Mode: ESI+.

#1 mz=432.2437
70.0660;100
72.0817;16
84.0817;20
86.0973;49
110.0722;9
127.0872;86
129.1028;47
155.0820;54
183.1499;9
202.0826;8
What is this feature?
By mass alone: 155.0820 C7H11N2O2+, 129.1028 C6H13N2O+, 127.0872 C6H11N2O+, 86.0973 C5H12N+, 84.0817 C5H10N+. Commonly read as 86.0973 (leucine or isoleucine immonium), 84.0817 (lysine or pipecolate immonium), though other structures fit. RT = 122 s

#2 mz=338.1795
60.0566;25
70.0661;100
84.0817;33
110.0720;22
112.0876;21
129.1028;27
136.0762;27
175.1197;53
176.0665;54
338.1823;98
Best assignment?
By mass alone: 136.0762 C8H10NO+, 129.1028 C6H13N2O+, 112.0876 C5H10N3+, 110.0720 C5H8N3+, 84.0817 C5H10N+. Commonly read as 136.0762 (tyrosine immonium), 110.0720 (histidine immonium), 84.0817 (lysine or pipecolate immonium), though other structures fit. RT = 42 s

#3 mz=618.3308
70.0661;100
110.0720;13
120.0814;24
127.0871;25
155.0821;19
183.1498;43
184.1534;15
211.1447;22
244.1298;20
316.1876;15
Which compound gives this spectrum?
By mass alone: 155.0821 C7H11N2O2+, 127.0871 C6H11N2O+, 120.0814 C8H10N+, 110.0720 C5H8N3+. Commonly read as 120.0814 (phenylalanine immonium), though other structures fit. RT = 300 s

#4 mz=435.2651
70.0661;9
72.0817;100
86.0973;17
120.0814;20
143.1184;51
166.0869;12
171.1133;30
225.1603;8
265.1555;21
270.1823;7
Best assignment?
By mass alone: 171.1133 C8H15N2O2+, 143.1184 C7H15N2O+, 120.0814 C8H10N+, 86.0973 C5H12N+. Commonly read as 120.0814 (phenylalanine immonium), 86.0973 (leucine or isoleucine immonium), though other structures fit. RT = 306 s

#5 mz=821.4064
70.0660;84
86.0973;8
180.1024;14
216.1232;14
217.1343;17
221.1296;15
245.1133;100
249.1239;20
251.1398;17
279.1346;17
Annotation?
By mass alone: 86.0973 C5H12N+. RT = 274 s

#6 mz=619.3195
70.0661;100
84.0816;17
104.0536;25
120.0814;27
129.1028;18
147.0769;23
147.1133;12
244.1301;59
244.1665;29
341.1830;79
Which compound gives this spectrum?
By mass alone: 147.1133 C6H15N2O2+, 147.0769 C5H11N2O3+, 129.1028 C6H13N2O+, 120.0814 C8H10N+, 84.0816 C5H10N+. Commonly read as 120.0814 (phenylalanine immonium), 84.0816 (lysine or pipecolate immonium), though other structures fit. RT = 214 s

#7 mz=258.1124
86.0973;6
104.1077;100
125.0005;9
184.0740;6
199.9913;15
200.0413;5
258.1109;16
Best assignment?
By mass alone: 104.1077 C5H14NO+, 86.0973 C5H12N+. Commonly read as 104.1077 (choline), though other structures fit. Candidate ion formulas, none certain: C15H16NO3+, score 0.38. RT = 37 s

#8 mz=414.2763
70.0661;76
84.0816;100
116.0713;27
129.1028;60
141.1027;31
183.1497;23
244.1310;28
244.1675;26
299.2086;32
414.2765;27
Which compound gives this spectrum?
By mass alone: 141.1027 C7H13N2O+, 129.1028 C6H13N2O+, 116.0713 C5H10NO2+, 84.0816 C5H10N+. Commonly read as 84.0816 (lysine or pipecolate immonium), though other structures fit. RT = 58 s

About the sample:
Source: Akkermansia muciniphila
Acquired on: Q Exactive
Time: 18 h
Extract: methanol-water 1:1
Method: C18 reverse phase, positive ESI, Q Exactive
Strain: ATCC BAA-835
Treatment: no chemical mixture (control)
Data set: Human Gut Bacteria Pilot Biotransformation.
Tags: biotransformation, hamburger
